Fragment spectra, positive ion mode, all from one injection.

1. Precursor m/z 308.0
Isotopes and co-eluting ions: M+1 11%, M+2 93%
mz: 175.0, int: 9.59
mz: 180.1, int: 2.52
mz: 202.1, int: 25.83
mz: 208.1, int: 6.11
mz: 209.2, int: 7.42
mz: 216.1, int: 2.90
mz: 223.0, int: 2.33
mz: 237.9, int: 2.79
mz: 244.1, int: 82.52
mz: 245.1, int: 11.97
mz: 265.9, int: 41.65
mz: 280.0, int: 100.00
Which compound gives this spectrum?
Reads as inorganic or metal-containing ion. A better scan would help confirm this. tR 0.9 min. CE 35.

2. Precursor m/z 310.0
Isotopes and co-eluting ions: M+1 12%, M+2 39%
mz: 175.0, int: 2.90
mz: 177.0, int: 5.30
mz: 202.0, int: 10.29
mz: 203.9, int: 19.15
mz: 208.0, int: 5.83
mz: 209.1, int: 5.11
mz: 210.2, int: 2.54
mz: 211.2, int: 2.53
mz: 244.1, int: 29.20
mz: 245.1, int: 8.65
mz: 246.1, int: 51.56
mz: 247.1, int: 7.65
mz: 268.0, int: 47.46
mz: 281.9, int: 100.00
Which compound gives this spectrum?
Reads as inorganic or metal-containing ion. A better scan would help confirm this. tR 1.3 min. CE 35.

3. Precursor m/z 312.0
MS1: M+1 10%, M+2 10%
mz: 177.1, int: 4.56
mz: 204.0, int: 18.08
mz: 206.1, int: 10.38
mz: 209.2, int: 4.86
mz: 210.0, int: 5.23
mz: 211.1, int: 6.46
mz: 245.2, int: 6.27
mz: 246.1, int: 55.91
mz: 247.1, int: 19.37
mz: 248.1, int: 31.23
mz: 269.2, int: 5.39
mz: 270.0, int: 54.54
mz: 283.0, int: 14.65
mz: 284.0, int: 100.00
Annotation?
Reads as inorganic or metal-containing ion. A better scan would help confirm this. tR 1.3 min. CE 35.

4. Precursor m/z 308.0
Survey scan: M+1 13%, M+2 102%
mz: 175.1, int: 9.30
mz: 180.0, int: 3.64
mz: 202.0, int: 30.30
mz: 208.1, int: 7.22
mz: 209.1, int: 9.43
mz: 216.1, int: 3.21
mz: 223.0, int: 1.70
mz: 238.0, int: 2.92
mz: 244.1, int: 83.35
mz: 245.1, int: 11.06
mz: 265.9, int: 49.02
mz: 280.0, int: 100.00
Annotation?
Reads as inorganic or metal-containing ion. A better scan would help confirm this. tR 1.4 min. CE 35.

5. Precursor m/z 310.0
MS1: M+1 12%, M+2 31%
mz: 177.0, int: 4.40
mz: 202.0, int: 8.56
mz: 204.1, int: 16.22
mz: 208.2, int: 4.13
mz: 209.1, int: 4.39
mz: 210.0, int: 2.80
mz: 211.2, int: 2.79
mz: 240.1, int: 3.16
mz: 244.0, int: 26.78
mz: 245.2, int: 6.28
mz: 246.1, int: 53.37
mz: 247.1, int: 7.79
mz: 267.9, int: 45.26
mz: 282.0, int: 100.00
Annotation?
Reads as inorganic or metal-containing ion. A better scan would help confirm this. tR 1.7 min. CE 35.

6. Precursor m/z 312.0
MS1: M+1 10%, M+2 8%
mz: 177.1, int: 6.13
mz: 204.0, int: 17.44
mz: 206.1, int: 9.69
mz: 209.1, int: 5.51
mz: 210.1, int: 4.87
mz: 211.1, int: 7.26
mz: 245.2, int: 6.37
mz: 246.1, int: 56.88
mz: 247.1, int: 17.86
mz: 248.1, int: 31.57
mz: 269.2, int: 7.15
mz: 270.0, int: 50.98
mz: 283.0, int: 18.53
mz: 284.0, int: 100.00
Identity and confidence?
Reads as inorganic or metal-containing ion. A better scan would help confirm this. tR 2.0 min. CE 35.

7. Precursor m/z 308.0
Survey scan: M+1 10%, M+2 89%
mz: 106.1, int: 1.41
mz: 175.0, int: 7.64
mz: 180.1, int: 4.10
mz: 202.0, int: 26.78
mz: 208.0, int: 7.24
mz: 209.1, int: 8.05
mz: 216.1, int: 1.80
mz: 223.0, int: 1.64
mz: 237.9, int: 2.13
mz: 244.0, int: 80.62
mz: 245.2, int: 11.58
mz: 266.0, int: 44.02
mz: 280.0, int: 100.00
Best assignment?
Reads as inorganic or metal-containing ion. A better scan would help confirm this. tR 2.2 min. CE 35.

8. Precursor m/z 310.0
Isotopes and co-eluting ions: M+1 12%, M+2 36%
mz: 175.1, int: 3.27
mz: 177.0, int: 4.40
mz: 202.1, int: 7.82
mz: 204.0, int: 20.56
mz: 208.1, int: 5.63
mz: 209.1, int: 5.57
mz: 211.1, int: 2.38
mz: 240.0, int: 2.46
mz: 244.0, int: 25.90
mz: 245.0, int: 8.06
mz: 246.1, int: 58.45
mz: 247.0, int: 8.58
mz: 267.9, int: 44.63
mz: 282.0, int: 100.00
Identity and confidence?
Reads as inorganic or metal-containing ion. A better scan would help confirm this. tR 2.5 min. CE 35.

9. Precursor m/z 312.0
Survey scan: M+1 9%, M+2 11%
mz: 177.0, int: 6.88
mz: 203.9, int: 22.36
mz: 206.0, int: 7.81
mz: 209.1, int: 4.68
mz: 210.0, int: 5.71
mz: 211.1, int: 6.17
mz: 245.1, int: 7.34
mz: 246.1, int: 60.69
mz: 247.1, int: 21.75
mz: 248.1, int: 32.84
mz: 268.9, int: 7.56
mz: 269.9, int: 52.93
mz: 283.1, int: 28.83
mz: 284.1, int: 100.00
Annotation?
Reads as inorganic or metal-containing ion. A better scan would help confirm this. tR 2.5 min. CE 35.

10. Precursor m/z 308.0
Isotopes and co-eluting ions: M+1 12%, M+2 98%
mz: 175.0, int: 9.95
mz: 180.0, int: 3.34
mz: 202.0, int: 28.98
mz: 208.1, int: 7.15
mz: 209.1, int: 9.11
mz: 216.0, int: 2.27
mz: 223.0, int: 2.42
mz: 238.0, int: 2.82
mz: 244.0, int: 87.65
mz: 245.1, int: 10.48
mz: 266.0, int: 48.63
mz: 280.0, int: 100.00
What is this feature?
Reads as inorganic or metal-containing ion. A better scan would help confirm this. tR 2.6 min. CE 35.

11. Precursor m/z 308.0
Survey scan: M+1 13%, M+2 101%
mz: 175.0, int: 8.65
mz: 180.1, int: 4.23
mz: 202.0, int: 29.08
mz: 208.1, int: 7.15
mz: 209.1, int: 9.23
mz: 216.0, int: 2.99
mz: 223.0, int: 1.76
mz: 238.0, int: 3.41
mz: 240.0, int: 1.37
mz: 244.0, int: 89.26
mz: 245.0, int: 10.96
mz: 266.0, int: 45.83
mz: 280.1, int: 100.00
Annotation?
Reads as inorganic or metal-containing ion. A better scan would help confirm this. tR 2.9 min. CE 35.

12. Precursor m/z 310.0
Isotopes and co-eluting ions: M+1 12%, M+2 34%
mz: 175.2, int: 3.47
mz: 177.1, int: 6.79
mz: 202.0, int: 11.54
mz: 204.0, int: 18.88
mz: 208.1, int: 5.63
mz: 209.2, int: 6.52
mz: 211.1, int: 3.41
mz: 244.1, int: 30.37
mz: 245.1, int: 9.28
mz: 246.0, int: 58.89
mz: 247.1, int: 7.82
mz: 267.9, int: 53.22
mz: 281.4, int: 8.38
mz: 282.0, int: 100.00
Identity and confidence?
Reads as inorganic or metal-containing ion. A better scan would help confirm this. tR 2.9 min. CE 35.

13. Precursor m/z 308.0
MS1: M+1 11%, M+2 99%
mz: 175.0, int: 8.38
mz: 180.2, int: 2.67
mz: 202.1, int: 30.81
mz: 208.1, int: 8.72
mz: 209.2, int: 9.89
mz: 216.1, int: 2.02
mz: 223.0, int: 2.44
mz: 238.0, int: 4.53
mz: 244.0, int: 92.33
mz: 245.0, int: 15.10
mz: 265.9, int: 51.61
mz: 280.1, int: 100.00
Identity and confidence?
Reads as inorganic or metal-containing ion. A better scan would help confirm this. tR 3.5 min. CE 35.

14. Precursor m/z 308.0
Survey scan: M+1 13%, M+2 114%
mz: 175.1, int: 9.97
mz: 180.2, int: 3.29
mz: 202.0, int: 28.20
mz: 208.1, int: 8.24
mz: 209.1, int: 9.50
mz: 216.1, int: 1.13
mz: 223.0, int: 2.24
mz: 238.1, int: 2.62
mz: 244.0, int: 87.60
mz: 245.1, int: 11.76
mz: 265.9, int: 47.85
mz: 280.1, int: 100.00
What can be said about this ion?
Reads as inorganic or metal-containing ion. A better scan would help confirm this. tR 4.0 min. CE 35.

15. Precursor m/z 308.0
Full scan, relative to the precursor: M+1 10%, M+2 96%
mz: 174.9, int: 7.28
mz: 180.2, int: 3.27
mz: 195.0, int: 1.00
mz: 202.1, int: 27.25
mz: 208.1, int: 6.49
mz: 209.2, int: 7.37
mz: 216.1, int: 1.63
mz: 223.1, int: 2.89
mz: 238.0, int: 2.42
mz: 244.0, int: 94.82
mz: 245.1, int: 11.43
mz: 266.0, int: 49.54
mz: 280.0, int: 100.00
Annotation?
Reads as inorganic or metal-containing ion. A better scan would help confirm this. tR 4.4 min. CE 35.

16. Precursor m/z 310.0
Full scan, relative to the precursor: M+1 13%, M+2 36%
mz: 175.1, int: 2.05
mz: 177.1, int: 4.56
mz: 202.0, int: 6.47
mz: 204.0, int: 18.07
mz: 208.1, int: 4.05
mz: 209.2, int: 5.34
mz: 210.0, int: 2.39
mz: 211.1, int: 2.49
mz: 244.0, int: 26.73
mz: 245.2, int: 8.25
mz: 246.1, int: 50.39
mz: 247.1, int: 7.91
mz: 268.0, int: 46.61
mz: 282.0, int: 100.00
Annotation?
Reads as inorganic or metal-containing ion. A better scan would help confirm this. tR 4.7 min. CE 35.

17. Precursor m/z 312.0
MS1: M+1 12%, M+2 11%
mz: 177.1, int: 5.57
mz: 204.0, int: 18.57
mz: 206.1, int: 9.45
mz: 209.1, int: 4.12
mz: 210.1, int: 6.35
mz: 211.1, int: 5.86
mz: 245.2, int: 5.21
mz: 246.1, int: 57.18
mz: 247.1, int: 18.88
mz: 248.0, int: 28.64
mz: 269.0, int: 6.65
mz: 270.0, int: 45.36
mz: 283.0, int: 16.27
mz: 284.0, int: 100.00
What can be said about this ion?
Reads as inorganic or metal-containing ion. A better scan would help confirm this. tR 4.8 min. CE 35.

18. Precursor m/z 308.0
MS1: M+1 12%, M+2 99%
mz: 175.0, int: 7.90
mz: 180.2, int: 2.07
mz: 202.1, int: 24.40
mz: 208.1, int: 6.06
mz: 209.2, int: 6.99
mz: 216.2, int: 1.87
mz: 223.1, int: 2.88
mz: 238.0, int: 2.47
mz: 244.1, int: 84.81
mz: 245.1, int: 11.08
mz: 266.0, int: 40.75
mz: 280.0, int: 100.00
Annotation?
Reads as inorganic or metal-containing ion. A better scan would help confirm this. tR 4.8 min. CE 35.

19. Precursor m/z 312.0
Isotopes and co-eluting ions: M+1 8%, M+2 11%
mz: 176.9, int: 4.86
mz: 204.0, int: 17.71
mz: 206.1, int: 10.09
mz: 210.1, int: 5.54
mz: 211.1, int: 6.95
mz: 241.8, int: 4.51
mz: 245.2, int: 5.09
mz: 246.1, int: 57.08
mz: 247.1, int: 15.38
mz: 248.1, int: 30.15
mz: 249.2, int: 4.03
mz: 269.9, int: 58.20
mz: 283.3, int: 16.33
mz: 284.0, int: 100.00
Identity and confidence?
Reads as inorganic or metal-containing ion. A better scan would help confirm this. tR 5.1 min. CE 35.

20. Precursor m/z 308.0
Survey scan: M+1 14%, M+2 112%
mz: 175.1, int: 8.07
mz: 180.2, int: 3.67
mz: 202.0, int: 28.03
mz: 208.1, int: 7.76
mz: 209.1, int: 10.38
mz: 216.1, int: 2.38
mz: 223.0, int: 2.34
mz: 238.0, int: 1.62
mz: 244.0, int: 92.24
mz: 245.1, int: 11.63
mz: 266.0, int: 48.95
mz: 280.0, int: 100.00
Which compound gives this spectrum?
Reads as inorganic or metal-containing ion. A better scan would help confirm this. tR 5.6 min. CE 35.

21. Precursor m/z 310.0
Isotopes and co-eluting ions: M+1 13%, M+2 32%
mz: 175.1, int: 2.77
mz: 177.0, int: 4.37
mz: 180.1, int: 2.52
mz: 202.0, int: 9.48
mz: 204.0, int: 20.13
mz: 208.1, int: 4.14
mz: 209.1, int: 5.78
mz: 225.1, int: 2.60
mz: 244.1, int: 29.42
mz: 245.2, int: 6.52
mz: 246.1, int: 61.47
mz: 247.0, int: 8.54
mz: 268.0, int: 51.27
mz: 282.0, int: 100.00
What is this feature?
Reads as inorganic or metal-containing ion. A better scan would help confirm this. tR 5.6 min. CE 35.

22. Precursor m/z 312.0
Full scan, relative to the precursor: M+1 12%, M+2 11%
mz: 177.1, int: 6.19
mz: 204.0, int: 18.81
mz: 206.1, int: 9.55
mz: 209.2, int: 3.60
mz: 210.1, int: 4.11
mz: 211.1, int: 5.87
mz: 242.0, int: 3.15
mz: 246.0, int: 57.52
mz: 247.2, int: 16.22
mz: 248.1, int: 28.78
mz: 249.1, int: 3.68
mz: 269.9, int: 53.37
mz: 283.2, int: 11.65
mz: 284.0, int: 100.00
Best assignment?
Reads as inorganic or metal-containing ion. A better scan would help confirm this. tR 5.6 min. CE 35.

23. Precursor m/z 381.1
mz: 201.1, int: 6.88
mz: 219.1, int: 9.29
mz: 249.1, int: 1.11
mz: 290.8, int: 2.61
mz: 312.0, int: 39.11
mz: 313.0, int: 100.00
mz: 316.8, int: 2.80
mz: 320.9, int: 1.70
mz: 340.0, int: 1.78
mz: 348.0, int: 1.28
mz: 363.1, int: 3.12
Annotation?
Reads as inorganic or metal-containing ion. A better scan would help confirm this. The spectrum may be mixed. tR 6.7 min. CE 35.

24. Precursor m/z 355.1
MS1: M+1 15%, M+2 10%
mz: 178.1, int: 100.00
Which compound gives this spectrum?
Tentatively 2-amino-3-prop-2-enylsulfinylpropanoic acid, C=CC[S+]([O-])CC(N)C(=O)O (C6H11NO3S, [2M+H]+). Another ion of the same compound would help confirm this. tR 7.0 min. CE 35.

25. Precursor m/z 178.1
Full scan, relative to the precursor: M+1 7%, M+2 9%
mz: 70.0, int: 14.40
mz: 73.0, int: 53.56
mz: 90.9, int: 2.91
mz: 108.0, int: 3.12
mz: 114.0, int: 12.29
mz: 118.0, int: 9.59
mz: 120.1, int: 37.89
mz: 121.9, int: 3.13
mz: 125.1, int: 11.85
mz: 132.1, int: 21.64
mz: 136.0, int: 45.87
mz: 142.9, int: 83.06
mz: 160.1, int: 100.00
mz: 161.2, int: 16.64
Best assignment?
Tentative composition C6H12NO3S+. A better scan would help confirm this. tR 7.0 min. CE 35.

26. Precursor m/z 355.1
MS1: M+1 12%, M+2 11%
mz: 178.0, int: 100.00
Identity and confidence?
Tentatively 2-amino-3-prop-2-enylsulfinylpropanoic acid, C=CC[S+]([O-])CC(N)C(=O)O (C6H11NO3S, [2M+H]+). Another ion of the same compound would help confirm this. tR 7.0 min. CE 35.

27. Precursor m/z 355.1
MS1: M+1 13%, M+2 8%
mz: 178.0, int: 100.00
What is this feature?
Tentatively 2-amino-3-prop-2-enylsulfinylpropanoic acid, C=CC[S+]([O-])CC(N)C(=O)O (C6H11NO3S, [2M+H]+). Another ion of the same compound would help confirm this. tR 7.1 min. CE 35.

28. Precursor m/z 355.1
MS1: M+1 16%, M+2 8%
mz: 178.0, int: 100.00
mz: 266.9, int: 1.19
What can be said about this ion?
Tentatively 2-amino-3-prop-2-enylsulfinylpropanoic acid, C=CC[S+]([O-])CC(N)C(=O)O (C6H11NO3S, [2M+H]+). Another ion of the same compound would help confirm this. tR 7.1 min. CE 35.

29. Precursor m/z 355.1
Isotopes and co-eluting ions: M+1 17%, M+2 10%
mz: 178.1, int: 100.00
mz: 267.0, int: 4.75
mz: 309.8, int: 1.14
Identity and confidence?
Tentatively 2-amino-3-prop-2-enylsulfinylpropanoic acid, C=CC[S+]([O-])CC(N)C(=O)O (C6H11NO3S, [2M+H]+). Another ion of the same compound would help confirm this. tR 7.1 min. CE 35.

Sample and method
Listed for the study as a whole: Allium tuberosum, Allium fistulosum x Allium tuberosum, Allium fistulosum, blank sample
Instrument: LTQ-FT (Thermo Fisher Scientific)
Run details: organism: Allium fistulosum x Allium tuberosum; cultivar: Nakamidori; tissue: leaf
Title: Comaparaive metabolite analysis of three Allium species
